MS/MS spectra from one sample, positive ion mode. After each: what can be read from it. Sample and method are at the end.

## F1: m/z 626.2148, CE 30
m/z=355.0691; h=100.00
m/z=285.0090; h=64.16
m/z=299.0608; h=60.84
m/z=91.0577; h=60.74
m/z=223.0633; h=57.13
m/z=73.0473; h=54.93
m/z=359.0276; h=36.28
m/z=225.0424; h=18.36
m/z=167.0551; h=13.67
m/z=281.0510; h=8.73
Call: Reads as siloxane background ion. tR 8.5 min.

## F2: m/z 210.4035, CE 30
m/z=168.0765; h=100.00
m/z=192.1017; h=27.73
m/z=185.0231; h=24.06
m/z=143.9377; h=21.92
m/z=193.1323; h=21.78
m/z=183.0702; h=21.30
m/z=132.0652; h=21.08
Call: No confident formula. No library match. The spectrum may be mixed. tR 8.5 min.

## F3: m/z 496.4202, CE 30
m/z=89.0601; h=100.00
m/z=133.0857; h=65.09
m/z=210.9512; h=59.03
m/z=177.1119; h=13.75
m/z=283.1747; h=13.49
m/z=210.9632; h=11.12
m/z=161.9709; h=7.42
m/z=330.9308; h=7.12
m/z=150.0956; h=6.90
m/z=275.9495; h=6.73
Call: Likely formula C26H54O7 ([M+NH4]+, ion C26H58NO7+). A better scan would help confirm this. tR 8.6 min.
Possible structures for C26H54O7 [M+NH4]+ (probability): 3,6,9,12,15,18-Hexaoxadotriacontan-1-ol, CCCCCCCCCCCCCCOCCOCCOCCOCCOCCOCCO, p=0.28 | CCCCCCCCCCCCC(C)OCCOCCOCCOCCOCCOCCO (in silico), p=0.05 | other, p=0.67
Annotated peaks: 283.1747 C12H27O7+

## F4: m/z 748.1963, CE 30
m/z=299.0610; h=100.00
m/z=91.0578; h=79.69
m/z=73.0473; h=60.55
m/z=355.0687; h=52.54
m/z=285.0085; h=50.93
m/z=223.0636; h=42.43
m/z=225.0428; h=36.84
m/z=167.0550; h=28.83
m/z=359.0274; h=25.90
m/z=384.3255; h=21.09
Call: No confident formula. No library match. tR 8.6 min.

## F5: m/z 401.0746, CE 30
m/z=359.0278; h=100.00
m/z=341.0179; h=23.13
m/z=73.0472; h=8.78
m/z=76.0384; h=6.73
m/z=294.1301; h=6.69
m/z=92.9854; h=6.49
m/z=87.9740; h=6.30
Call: Reads as siloxane background ion. tR 8.6 min.

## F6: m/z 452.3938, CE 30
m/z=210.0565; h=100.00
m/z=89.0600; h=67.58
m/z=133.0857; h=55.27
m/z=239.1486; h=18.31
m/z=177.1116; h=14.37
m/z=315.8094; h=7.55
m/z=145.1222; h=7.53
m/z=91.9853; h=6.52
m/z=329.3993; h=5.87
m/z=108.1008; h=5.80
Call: Tentative composition C24H54NO6+. The call may need more than this one scan. tR 8.6 min.
Possible structures for C24H50O6 [M+NH4]+ (probability): CCCCCCCCCCCCCCOCCOCCOCCOCCOCCO, p=0.39 | other, p=0.61
Annotated peaks: 239.1486 C10H23O6+ | 145.1222 C8H17O2+

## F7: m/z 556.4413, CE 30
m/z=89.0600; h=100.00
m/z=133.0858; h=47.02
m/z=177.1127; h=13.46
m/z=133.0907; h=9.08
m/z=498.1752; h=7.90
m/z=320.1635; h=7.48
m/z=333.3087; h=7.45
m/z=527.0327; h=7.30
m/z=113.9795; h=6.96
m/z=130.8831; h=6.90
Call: [M+NH4]+ of C28H58O9; a weak lead is Octaethylene glycol monododecyl ether, CCCCCCCCCCCCOCCOCCOCCOCCOCCOCCOCCOCCO or something close to it. Class: Organooxygen compounds. tR 8.6 min.
Possible structures for C28H58O9 [M+NH4]+ (probability): Octaethylene glycol monododecyl ether, CCCCCCCCCCCCOCCOCCOCCOCCOCCOCCOCCOCCO, p=0.43 | other, p=0.57
Annotated peaks: 177.1127 C8H17O4+ | 133.0858 C6H13O3+ | 89.0600 C4H9O2+

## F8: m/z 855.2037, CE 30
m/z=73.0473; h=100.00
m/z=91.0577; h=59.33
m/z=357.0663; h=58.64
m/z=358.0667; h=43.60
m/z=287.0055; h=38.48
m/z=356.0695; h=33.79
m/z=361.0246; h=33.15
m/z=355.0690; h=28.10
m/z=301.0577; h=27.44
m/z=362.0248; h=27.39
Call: No confident formula. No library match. tR 8.6 min.

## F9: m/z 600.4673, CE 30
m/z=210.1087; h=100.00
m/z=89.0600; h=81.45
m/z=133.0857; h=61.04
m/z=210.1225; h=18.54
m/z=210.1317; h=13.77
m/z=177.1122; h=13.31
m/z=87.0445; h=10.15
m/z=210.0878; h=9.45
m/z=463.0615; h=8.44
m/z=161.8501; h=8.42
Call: Ion formula C30H66NO10+; adduct and structure open. tR 8.6 min.
Annotated peaks: 177.1122 C8H17O4+ | 133.0857 C6H13O3+ | 89.0600 C4H9O2+ | 87.0445 C4H7O2+

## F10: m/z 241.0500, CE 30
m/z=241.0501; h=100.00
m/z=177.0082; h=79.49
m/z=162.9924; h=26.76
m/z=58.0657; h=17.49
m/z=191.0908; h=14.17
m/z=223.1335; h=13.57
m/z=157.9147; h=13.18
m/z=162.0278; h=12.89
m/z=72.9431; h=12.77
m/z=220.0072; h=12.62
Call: By mass alone: 58.0657 C3H8N+. No confident formula. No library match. tR 8.6 min.

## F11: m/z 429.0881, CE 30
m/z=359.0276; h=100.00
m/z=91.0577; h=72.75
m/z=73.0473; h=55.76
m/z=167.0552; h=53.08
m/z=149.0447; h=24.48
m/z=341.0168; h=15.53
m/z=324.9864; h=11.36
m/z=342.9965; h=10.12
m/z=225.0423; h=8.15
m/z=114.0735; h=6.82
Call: Reads as siloxane background ion. tR 8.6 min.

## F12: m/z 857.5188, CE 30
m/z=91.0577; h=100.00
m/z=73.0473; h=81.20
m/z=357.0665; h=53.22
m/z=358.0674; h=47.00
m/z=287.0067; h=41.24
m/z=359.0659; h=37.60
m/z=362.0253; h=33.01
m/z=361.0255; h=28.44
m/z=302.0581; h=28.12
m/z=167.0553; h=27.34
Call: No confident formula. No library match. The spectrum may be mixed. tR 8.6 min.

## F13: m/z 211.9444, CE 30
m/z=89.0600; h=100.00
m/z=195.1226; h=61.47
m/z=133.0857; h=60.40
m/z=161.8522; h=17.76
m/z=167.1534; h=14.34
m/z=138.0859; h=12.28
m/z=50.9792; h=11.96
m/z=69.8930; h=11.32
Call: No confident formula. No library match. The spectrum may be mixed. tR 8.6 min.

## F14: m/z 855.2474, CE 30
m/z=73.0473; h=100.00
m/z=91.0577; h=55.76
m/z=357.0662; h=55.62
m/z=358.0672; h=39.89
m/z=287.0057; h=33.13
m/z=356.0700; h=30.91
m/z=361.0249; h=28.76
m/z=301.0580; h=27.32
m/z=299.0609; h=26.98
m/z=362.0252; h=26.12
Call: No confident formula. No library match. The spectrum may be mixed. tR 8.6 min.

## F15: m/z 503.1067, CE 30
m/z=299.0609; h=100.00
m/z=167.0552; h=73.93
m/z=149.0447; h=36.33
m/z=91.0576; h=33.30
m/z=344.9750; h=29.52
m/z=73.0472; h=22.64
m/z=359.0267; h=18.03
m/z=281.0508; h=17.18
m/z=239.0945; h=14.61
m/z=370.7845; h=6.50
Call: By mass alone: 149.0447 C5H9O5+. No confident formula. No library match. tR 8.6 min.

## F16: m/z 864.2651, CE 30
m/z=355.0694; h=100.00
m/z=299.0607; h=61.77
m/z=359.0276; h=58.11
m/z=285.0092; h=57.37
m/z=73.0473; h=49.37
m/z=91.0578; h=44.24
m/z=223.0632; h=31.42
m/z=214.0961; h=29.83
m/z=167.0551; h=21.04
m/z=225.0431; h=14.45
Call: Reads as siloxane background ion. tR 8.6 min.

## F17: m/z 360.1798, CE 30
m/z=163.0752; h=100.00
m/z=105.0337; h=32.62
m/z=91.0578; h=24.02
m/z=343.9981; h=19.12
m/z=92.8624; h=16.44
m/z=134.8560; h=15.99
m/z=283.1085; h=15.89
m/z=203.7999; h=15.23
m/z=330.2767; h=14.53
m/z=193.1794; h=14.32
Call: Tentative composition C20H26NO5+. tR 8.6 min.

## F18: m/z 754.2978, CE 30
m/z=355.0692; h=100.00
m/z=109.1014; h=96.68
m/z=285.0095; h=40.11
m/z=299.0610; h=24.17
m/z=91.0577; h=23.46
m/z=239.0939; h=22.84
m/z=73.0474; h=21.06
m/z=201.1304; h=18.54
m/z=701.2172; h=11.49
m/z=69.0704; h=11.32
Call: By mass alone: 109.1014 C8H13+, 69.0704 C5H9+. No confident formula. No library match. tR 8.7 min.

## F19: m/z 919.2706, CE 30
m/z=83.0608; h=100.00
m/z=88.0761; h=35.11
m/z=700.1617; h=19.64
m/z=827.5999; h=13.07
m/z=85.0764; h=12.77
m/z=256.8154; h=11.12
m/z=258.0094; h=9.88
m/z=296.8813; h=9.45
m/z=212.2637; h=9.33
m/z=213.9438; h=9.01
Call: By mass alone: 88.0761 C4H10NO+, 85.0764 C4H9N2+, 83.0608 C4H7N2+. No confident formula. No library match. tR 8.7 min.

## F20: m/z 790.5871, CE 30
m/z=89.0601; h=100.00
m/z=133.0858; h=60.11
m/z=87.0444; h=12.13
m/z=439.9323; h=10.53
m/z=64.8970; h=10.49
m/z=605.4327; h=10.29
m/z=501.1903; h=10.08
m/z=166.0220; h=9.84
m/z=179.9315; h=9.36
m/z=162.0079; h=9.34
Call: Tentative composition C39H84NO14+. The call may need more than this one scan. tR 8.7 min.
Possible structures for C39H80O14 [M+NH4]+ (probability): CCCCCCCCCCCCCOCCOCCOCCOCCOCCOCCOCCOCCOCCOCCOCCOCCOCCO, p=0.17 | CC(C)CCCCCCCCCCOCCOCCOCCOCCOCCOCCOCCOCCOCCOCCOCCOCCOCCO, p=0.03 | other, p=0.80
Annotated peaks: 133.0858 C6H13O3+ | 89.0601 C4H9O2+ | 87.0444 C4H7O2+

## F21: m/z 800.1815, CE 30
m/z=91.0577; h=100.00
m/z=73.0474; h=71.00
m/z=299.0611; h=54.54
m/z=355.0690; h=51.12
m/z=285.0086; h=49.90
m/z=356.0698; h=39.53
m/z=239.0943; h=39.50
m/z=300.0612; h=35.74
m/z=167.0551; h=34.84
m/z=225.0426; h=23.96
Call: No confident formula. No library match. tR 8.7 min.

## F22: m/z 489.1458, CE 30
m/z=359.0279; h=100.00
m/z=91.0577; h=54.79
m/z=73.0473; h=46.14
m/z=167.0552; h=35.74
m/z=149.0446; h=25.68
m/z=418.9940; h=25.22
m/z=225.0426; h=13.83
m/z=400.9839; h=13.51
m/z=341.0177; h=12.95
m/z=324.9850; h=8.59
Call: Reads as siloxane background ion. tR 8.7 min.

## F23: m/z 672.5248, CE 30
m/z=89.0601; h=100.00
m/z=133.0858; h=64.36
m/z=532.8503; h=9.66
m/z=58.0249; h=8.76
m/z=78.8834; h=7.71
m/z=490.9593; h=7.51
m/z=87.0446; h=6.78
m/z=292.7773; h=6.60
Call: Likely formula C34H70O11 ([M+NH4]+, ion C34H74NO11+). Class: Organooxygen compounds. tR 8.7 min.
Possible structures for C34H70O11 [M+NH4]+ (probability): CCCCCCCCCCCCCCOCCOCCOCCOCCOCCOCCOCCOCCOCCOCCO, p=0.28 | CCCCCCCCCCCCC(C)OCCOCCOCCOCCOCCOCCOCCOCCOCCOCCO (in silico), p=0.05 | other, p=0.67
Annotated peaks: 133.0858 C6H13O3+ | 89.0601 C4H9O2+ | 87.0446 C4H7O2+

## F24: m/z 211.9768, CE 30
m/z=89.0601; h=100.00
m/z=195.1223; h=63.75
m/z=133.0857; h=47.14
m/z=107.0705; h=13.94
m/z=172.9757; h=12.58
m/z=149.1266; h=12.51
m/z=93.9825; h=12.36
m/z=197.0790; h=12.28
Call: No confident formula. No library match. The spectrum may be mixed. tR 8.7 min.

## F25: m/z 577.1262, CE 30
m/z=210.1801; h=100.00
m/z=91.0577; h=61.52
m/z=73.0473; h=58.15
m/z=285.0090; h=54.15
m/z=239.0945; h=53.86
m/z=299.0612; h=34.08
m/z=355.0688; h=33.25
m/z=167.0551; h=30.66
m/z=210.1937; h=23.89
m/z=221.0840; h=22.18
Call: Reads as siloxane background ion. tR 8.7 min.

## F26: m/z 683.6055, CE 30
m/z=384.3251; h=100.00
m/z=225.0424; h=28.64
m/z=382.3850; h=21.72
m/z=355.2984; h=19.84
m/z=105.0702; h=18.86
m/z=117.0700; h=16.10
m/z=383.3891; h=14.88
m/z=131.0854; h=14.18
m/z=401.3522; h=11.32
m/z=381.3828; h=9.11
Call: By mass alone: 131.0854 C10H11+, 117.0700 C9H9+, 105.0702 C8H9+. No confident formula. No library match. The spectrum may be mixed. tR 8.7 min.

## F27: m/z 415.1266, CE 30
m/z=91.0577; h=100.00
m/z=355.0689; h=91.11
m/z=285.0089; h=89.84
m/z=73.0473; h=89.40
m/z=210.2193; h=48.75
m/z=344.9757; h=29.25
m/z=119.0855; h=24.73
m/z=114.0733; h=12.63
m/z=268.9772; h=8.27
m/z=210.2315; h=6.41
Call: Reads as siloxane background ion. tR 8.7 min.

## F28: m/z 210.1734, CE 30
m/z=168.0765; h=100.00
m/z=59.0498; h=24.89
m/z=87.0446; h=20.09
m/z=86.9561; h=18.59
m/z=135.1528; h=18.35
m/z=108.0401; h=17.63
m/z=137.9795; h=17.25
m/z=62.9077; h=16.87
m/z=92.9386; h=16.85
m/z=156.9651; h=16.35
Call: No confident formula. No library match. The spectrum may be mixed. tR 8.8 min.

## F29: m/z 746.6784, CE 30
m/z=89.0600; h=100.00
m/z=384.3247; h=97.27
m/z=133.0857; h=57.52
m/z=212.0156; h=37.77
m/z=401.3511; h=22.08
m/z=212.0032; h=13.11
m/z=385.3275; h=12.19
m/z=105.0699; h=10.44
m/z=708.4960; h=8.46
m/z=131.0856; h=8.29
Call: By mass alone: 133.0857 C6H13O3+, 131.0856 C10H11+, 105.0699 C8H9+, 89.0600 C4H9O2+. Commonly read as 133.0857 (polyethylene glycol unit), 89.0600 (polyethylene glycol unit), though other structures fit. No confident formula. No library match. tR 8.8 min.

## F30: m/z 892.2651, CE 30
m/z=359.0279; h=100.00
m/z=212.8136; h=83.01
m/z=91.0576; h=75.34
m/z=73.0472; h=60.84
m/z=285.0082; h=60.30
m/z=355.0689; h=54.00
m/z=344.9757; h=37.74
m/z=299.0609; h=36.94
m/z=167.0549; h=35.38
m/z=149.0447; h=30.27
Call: By mass alone: 149.0447 C5H9O5+. No confident formula. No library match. tR 8.8 min.

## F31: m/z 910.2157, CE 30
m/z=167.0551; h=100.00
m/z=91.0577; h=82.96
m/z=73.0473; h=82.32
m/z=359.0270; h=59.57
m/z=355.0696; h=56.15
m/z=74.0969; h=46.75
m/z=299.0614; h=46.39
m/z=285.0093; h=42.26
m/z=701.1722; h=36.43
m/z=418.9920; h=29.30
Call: By mass alone: 74.0969 C4H12N+. No confident formula. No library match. tR 8.8 min.

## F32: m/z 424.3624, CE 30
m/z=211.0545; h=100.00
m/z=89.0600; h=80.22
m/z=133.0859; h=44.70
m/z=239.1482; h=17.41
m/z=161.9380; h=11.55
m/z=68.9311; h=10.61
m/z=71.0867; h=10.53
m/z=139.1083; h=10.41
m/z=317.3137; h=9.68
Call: Tentative composition C22H50NO6+. tR 8.8 min.

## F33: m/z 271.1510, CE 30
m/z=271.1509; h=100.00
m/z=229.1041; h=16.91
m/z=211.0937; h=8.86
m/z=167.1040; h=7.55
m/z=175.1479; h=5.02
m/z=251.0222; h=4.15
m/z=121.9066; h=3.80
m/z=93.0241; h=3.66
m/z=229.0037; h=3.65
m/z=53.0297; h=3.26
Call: Mass differences fit C3H6 to 229.1041. No confident formula. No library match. tR 8.8 min.

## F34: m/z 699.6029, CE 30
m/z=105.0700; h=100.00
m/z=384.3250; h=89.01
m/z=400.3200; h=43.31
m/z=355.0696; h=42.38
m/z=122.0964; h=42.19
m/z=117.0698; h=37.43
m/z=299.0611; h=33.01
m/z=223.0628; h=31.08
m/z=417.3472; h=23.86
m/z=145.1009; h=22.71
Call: By mass alone: 145.1009 C11H13+, 122.0964 C8H12N+, 117.0698 C9H9+, 105.0700 C8H9+. No confident formula. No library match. tR 8.8 min.

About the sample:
Acquired on: Thermo Q Exactive HF-X Orbitrap
Run type: pooled QC
Method: reversed phase C30, polarity switching
Sample metadata: sec fraction: QC Pool; sample source: Plasma VLDL Fraction; material: Blood (plasma); chromatography: Reversed phase; Thermo Accucore C30 (150 x 2.1 mm, 2.6 µm)
Data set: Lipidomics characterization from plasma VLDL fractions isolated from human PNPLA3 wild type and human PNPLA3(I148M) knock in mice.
